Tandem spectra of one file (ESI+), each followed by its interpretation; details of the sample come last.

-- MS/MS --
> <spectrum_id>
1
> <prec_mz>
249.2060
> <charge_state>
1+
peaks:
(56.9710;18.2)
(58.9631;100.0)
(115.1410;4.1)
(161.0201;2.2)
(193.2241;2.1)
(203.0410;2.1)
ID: Ion formula C13H29O4+; adduct and structure open. This scan alone may not settle the call. Some main peaks are unassigned, so the spectrum may be mixed. RT = 13.4 min

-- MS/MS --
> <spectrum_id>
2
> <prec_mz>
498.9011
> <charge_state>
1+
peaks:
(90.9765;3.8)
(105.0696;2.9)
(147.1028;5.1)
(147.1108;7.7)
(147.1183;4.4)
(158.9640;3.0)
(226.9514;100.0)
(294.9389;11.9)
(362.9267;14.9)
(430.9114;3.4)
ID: Likely inorganic or metal-containing ion. Estimated probability 0.80. RT = 13.4 min

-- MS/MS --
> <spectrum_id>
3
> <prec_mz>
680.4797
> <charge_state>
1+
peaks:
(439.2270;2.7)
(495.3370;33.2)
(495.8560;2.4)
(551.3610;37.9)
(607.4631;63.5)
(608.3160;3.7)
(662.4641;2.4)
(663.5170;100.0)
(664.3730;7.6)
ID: Ion formula C42H67NO4P+; adduct and structure open. Another ion of the same compound would help confirm this. RT = 13.4 min

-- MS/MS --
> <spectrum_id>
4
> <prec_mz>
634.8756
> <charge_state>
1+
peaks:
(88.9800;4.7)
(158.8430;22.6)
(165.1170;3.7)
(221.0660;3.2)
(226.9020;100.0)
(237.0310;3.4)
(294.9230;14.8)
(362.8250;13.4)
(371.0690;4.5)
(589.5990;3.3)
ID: Likely inorganic or metal-containing ion. Estimated probability 0.65. RT = 13.4 min

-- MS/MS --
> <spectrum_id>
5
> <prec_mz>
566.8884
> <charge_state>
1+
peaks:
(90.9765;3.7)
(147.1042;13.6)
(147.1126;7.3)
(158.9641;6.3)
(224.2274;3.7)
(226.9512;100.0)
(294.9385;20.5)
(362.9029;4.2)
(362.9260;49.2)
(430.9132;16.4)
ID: Likely inorganic or metal-containing ion. Estimated probability 0.80. RT = 13.4 min

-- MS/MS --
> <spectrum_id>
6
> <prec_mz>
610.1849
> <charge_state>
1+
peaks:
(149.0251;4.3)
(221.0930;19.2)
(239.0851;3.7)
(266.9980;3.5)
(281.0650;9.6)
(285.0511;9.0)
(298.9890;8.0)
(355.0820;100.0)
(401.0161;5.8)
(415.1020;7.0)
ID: Likely siloxane background ion. This scan alone may not settle the call. Estimated probability 0.93. RT = 13.4 min

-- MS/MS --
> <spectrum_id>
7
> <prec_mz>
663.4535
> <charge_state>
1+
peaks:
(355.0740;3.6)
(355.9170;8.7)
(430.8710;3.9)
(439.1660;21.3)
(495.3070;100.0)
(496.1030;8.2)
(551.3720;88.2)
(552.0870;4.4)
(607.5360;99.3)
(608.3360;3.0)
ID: Ion formula C42H64O4P+; adduct and structure open. This scan alone may not settle the call. Some main peaks are unassigned, so the spectrum may be mixed. RT = 13.4 min

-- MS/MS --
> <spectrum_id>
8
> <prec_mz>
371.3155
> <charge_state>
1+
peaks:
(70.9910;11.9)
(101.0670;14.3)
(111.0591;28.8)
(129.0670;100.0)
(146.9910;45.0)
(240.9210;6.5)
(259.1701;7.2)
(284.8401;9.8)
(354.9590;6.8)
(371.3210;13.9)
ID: Ion formula C22H43O4+; adduct and structure open. This scan alone may not settle the call. Some main peaks are unassigned, so the spectrum may be mixed. RT = 13.4 min

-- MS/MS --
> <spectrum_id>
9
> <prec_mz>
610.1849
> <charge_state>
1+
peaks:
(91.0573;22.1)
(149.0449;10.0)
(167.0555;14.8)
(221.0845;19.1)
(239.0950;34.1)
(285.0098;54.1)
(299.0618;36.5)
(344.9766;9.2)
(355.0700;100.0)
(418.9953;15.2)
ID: Likely siloxane background ion. Estimated probability 0.95. RT = 13.4 min

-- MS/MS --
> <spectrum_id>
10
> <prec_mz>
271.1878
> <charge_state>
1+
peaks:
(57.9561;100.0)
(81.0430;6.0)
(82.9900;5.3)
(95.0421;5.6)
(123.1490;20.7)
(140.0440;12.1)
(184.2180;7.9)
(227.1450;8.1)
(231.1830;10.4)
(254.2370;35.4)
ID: Ion formula C13H28NaO4+; adduct and structure open. Another ion of the same compound would help confirm this. Some main peaks are unassigned, so the spectrum may be mixed. RT = 13.4 min

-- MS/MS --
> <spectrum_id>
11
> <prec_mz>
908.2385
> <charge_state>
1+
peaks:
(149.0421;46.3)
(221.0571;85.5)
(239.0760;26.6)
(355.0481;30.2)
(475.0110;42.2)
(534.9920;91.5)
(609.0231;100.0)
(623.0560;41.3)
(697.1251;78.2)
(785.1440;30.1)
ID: Likely siloxane background ion. This scan alone may not settle the call. Estimated probability 0.93. RT = 13.4 min

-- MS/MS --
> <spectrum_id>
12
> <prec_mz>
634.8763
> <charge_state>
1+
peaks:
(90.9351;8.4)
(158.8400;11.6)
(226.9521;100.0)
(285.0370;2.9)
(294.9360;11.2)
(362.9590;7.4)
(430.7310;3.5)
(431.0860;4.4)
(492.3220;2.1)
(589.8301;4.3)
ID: Likely inorganic or metal-containing ion. Estimated probability 0.65. RT = 13.4 min

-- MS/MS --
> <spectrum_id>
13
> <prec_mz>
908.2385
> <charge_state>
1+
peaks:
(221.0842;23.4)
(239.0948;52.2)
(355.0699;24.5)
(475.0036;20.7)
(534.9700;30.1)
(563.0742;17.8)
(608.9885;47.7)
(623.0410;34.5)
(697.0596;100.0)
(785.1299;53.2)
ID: Likely siloxane background ion. This scan alone may not settle the call. Estimated probability 0.93. RT = 13.5 min

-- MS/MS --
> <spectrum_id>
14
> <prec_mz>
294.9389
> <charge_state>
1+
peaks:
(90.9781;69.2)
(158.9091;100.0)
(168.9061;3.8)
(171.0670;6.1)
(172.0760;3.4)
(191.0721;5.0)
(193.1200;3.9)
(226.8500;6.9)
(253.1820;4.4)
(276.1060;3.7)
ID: Likely inorganic or metal-containing ion. Estimated probability 0.65. RT = 13.5 min

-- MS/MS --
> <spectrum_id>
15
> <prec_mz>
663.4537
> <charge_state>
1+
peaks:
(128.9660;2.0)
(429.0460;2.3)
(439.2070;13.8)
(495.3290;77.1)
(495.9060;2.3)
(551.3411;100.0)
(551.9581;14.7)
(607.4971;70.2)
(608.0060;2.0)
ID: Ion formula C42H64O4P+; adduct and structure open. This scan alone may not settle the call. Some main peaks are unassigned, so the spectrum may be mixed. RT = 13.5 min

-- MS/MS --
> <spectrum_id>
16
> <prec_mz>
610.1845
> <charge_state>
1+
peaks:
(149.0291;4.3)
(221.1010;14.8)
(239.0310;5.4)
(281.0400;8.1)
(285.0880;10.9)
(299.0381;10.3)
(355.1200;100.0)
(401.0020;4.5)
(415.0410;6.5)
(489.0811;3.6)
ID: Likely siloxane background ion. This scan alone may not settle the call. Estimated probability 0.93. RT = 13.5 min

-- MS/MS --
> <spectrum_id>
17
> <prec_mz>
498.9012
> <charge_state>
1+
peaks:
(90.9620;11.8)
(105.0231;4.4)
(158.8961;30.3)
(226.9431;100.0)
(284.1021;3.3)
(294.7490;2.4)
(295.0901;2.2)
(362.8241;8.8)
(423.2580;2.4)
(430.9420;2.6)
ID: Likely inorganic or metal-containing ion. Estimated probability 0.65. RT = 13.5 min

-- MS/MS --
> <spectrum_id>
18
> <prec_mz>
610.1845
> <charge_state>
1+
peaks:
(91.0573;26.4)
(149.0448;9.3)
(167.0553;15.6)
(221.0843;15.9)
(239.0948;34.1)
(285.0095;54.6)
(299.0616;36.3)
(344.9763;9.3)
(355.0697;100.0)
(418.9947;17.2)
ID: Likely siloxane background ion. Estimated probability 0.95. RT = 13.5 min

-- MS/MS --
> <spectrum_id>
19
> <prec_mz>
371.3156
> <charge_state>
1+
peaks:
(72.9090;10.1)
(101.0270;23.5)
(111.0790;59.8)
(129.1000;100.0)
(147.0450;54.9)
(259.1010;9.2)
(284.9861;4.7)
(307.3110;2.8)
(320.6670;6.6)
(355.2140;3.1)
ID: Ion formula C22H43O4+; adduct and structure open. This scan alone may not settle the call. Some main peaks are unassigned, so the spectrum may be mixed. RT = 13.5 min

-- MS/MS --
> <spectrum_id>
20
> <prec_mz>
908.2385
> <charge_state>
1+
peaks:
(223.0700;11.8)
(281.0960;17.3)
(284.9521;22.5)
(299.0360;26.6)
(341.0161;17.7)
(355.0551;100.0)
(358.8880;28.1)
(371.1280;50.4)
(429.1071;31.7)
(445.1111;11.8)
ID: Likely siloxane background ion. This scan alone may not settle the call. Estimated probability 0.93. RT = 13.5 min

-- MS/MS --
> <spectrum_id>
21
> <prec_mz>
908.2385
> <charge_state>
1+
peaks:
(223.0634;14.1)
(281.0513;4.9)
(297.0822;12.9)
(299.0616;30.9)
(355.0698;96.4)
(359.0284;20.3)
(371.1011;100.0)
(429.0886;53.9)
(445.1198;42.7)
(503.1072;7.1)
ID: Likely siloxane background ion. Estimated probability 0.95. RT = 13.5 min

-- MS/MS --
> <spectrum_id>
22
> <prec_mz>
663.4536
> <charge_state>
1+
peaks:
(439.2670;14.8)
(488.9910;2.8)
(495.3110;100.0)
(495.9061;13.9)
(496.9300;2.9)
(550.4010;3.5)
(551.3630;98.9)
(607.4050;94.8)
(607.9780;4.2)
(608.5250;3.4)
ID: Ion formula C42H64O4P+; adduct and structure open. This scan alone may not settle the call. RT = 13.5 min

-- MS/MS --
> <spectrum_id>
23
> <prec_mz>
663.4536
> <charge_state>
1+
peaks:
(147.1002;6.4)
(147.1071;10.4)
(147.1146;6.3)
(147.1215;3.9)
(369.4391;3.7)
(425.6509;3.6)
(439.2024;22.8) C26H32O4P+
(495.2651;100.0) C30H40O4P+
(515.1065;4.4)
(551.3276;24.2) C34H48O4P+
ID: [M+H]+ of C42H63O4P, probably Tris(2,4-di-tert-butylphenyl)phosphate, CC(C)(C)c1ccc(OP(=O)(Oc2ccc(C(C)(C)C)cc2C(C)(C)C)Oc2ccc(C(C)(C)C)cc2C(C)(C)C)c(C(C)(C)C)c1. This scan alone may not settle the call. Estimated probability 0.74. RT = 13.5 min.
Ranked candidates for C42H63O4P [M+H]+: Tris(2,4-di-tert-butylphenyl)phosphate, CC(C)(C)c1ccc(OP(=O)(Oc2ccc(C(C)(C)C)cc2C(C)(C)C)Oc2ccc(C(C)(C)C)cc2C(C)(C)C)c(C(C)(C)C)c1: 74%; tris(3,5-ditert-butylphenyl) phosphate, CC(C)(C)c1cc(OP(=O)(Oc2cc(C(C)(C)C)cc(C(C)(C)C)c2)Oc2cc(C(C)(C)C)cc(C(C)(C)C)c2)cc(C(C)(C)C)c1: 4%; not listed: 22%

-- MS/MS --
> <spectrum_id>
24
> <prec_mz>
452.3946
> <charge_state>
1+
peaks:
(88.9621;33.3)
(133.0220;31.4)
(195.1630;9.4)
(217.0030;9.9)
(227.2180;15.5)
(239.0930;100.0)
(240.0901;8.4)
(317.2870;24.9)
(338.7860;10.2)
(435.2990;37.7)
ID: Unknown. RT = 13.5 min

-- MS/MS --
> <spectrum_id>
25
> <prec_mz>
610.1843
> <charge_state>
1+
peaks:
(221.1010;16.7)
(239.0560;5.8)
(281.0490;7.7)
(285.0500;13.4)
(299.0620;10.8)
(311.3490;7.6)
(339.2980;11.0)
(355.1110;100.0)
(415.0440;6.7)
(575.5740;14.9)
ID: Likely siloxane background ion. This scan alone may not settle the call. Estimated probability 0.93. RT = 13.5 min

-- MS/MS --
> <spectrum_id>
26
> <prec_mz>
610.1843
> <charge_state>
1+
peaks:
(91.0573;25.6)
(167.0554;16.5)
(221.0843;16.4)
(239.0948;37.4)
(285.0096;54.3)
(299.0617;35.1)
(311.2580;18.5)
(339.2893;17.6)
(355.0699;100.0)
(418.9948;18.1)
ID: Likely siloxane background ion. Estimated probability 0.95. RT = 13.6 min

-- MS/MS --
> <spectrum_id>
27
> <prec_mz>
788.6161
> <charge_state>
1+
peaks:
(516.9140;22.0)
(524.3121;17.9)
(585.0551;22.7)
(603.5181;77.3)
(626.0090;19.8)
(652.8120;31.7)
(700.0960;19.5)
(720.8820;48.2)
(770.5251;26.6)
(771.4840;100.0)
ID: Ion formula probably C44H87NO8P+. This scan alone may not settle the call. Some main peaks are unassigned, so the spectrum may be mixed. RT = 13.6 min

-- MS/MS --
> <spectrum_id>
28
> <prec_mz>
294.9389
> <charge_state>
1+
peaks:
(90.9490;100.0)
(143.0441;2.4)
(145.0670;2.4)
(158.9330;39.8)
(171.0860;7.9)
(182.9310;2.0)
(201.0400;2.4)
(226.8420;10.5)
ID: Likely inorganic or metal-containing ion. Estimated probability 0.65. RT = 13.6 min

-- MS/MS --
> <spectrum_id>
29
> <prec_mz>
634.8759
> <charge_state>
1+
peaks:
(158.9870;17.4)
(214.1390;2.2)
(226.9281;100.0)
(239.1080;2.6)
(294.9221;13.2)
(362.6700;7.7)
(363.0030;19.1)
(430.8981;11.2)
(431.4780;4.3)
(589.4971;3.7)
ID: Likely inorganic or metal-containing ion. Estimated probability 0.65. RT = 13.6 min

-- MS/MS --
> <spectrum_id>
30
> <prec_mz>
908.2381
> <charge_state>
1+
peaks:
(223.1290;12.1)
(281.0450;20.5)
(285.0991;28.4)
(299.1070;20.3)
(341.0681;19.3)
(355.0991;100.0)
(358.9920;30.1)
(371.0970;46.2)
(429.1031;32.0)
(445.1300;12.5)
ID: Likely siloxane background ion. This scan alone may not settle the call. Estimated probability 0.93. RT = 13.6 min

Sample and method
Organism: Komagataella phaffii
Mass spectrometer: Orbitrap ID-X
Study design: Lipidomics of the yeast Komagataella phaffii by reverse-phase LC-MS/MS and MSn on an Orbitrap ID-X. The data set serves lipid annotation using MS3 fragmentation; no experimental groups are compared.
Method: reverse phase, positive mode, MSn (MS3) on Orbitrap ID-X
Material: yeast cells
Data set: Komagataella phaffii lipids RP IDX
